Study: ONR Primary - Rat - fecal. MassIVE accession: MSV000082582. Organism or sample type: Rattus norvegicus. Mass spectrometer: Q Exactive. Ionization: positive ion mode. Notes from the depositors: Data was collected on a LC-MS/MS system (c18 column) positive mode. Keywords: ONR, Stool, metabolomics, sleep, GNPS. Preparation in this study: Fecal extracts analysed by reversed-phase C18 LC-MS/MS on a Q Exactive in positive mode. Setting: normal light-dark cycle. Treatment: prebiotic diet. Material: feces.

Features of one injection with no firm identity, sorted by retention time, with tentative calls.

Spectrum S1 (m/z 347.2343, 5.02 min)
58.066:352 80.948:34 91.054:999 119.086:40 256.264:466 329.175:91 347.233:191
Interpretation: Tentative composition C20H31N2O3+. Confidence 0.52.
Fragment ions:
- 58.066 C3H8N+
- 91.054 C7H7+
- 119.086 C9H11+
- 347.233 precursor

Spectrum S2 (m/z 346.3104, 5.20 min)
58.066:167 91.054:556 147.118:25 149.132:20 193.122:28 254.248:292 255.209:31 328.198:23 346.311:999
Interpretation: Tentatively CC(=O)CCCCCCCCCCCC[N+](C)(C)Cc1ccccc1 or a related isomer (C23H40NO, [M]+). Likely class: Benzene and substituted derivatives. Confidence 0.62.
Fragment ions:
- 58.066 C3H8N+
- 91.054 C7H7+
- 147.118 C11H15+
- 254.248 C16H32NO+ (loss of C7H8)
- 346.311 precursor
Chance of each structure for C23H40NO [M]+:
- CC(=O)CCCCCCCCCCCC[N+](C)(C)Cc1ccccc1: 62%
- something else: 38%

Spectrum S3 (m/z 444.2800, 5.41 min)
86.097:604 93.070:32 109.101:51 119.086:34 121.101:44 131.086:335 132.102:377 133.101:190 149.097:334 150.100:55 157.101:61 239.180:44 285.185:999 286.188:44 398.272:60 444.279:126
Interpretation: By mass alone: 157.101 C12H13+, 149.097 C10H13O+, 133.101 C10H13+, 132.102 C6H14NO2+, 131.086 C10H11+, 109.101 C8H13+, 86.097 C5H12N+. Often a marker: 86.097 (leucine or isoleucine immonium); isomers are possible. No formula scored well. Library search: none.

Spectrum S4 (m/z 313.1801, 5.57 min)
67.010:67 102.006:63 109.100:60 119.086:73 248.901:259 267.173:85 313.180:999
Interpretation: Tentative composition C20H25O3+.

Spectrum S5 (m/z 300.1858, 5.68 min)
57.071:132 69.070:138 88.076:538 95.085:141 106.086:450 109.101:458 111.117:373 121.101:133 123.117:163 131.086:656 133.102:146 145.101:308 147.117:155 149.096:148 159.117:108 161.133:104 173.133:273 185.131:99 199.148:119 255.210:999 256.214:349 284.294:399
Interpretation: By mass alone: 161.133 C12H17+, 147.117 C11H15+, 133.102 C10H13+, 111.117 C8H15+, 109.101 C8H13+, 106.086 C4H12NO2+, 95.085 C7H11+, 88.076 C4H10NO+, 69.070 C5H9+, 57.071 C4H9+. No formula scored well. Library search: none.

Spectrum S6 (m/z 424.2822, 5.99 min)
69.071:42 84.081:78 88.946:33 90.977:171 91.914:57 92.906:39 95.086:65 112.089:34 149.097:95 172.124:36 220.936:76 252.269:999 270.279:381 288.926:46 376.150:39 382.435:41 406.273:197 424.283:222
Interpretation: C20H43NO6P+; most likely C20H42NO6P as [M+H]+. No structure assigned. Likely class: Glycerophospholipids. Confidence 0.86.
Fragment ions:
- 69.071 C5H9+
- 84.081 C5H10N+
- 95.086 C7H11+
- 149.097 C10H13O+
- 252.269 C17H34N+
- 270.279 C17H36NO+
- 406.273 C20H41NO5P+ (loss of H2O)
- 424.283 precursor

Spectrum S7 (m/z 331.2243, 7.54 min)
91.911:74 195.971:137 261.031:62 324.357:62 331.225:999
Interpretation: Composition C19H32NaO3+; not identified further. This ion alone may not settle the call.

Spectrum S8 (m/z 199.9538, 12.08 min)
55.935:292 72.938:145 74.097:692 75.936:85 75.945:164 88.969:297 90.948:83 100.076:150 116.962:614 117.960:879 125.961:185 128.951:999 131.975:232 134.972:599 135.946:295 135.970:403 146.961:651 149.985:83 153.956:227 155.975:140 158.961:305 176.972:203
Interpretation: Likely inorganic or metal-containing ion. Confidence 0.80.
